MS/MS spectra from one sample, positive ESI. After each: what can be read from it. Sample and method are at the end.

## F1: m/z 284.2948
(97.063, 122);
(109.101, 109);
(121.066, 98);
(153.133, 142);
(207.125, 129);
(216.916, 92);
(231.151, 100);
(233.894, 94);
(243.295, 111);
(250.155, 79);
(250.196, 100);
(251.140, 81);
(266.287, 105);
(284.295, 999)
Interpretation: Ion formula probably C18H38NO+. Retention time: 512 s.

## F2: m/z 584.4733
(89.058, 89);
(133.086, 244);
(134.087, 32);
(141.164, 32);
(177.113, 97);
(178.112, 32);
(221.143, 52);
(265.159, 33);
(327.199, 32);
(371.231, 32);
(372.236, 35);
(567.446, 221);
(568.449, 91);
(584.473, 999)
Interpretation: [M+NH4]+ of C30H62O9; a weak lead is CCCCCCCCCCCCCCOCCOCCOCCOCCOCCOCCOCCOCCO or something close to it. Retention time: 416 s.

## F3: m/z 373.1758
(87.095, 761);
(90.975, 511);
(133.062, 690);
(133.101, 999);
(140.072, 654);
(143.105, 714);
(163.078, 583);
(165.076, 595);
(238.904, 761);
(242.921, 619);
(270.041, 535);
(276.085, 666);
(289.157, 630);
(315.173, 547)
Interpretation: Fragments with one fitting formula: 133.101 C10H13+. Retention time: 595 s.

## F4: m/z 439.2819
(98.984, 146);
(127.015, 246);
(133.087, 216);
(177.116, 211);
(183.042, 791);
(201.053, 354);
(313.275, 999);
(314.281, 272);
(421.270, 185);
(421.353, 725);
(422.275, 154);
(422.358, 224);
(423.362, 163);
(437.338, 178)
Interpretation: Ion C21H44O7P+, likely [M+H]+ of C21H43O7P; structure open. Retention time: 441 s.
Chance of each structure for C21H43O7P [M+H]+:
- CCCCCCCCCCCCCCCC(=O)OCC(O)COP(=O)(O)OCC, p=0.38
- CCCCCCCCCCCCCCCC(=O)OCC(O)COP(=O)(OC)OC, p=0.18
- methyl 10-dimethoxyphosphoryloxy-9-hydroxyoctadecanoate, CCCCCCCCC(OP(=O)(OC)OC)C(O)CCCCCCCC(=O)OC, p=0.03
- not listed, p=0.41
Assigned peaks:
- 98.984 H4O4P+
- 127.015 C2H8O4P+
- 183.042 C5H12O5P+
- 313.275 C19H37O3+
- 421.270 C21H42O6P+ (H2O lost)

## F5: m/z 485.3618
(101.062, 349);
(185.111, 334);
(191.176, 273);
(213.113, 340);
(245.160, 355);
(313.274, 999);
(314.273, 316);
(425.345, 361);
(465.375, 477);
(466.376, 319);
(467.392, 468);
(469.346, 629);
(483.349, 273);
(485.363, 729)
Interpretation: Unassigned. Retention time: 461 s.

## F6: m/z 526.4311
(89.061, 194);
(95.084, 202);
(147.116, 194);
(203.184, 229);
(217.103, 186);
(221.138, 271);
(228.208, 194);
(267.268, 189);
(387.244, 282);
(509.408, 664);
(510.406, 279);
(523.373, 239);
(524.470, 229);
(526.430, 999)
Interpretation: Fragments with one fitting formula: 147.116 C11H15+, 89.061 C4H9O2+. Possible markers: 89.061 (polyethylene glycol unit). Retention time: 494 s.

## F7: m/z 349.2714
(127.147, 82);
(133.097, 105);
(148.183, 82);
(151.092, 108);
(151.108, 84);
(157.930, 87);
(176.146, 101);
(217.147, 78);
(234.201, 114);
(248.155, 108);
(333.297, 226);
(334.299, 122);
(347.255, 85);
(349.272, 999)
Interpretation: Ion formula probably C20H38NaO3+. Another ion of the same compound would help confirm this. Retention time: 473 s.

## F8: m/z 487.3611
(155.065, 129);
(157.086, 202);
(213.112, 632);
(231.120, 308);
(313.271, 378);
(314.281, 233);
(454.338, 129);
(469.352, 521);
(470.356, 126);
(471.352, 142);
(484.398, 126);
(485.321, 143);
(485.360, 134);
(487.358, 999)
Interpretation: Fragments with one fitting formula: 157.086 C8H13O3+. Retention time: 467 s.

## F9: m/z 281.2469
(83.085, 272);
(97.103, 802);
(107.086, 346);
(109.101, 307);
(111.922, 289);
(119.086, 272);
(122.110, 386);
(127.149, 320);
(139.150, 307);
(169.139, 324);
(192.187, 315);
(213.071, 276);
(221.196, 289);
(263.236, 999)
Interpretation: Ion formula probably C18H33O2+. Some main peaks are unassigned, so the spectrum may be mixed. Retention time: 448 s.

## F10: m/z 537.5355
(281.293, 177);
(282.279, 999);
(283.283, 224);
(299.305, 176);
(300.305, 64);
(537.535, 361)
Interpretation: Ion formula probably C34H69N2O2+. The call may need more than this one scan. Retention time: 558 s.
Chance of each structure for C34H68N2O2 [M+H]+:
- N-[2-(hexadecanoylamino)ethyl]hexadecanamide, CCCCCCCCCCCCCCCC(=O)NCCNC(=O)CCCCCCCCCCCCCCC, p=0.42
- not listed, p=0.58
Assigned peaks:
- 282.279 C18H36NO+
- 299.305 C18H39N2O+
- 537.535 C34H69N2O2+ (precursor)

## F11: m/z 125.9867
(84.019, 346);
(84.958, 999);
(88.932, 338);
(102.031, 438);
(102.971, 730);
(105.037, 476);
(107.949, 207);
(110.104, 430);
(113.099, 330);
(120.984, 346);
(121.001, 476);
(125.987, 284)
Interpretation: Reads as inorganic or metal-containing ion. A better scan would help confirm this. Retention time: 600 s.

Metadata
Source: Homo sapiens
Mass spectrometer: maXis
Study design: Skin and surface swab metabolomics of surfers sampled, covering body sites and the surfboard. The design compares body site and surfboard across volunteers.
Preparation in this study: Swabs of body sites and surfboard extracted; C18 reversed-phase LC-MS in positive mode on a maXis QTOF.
Sample metadata: method: C18 reversed phase, positive mode, maXis; material: skin swab: Mouth
Title: Surferbiome Ireland
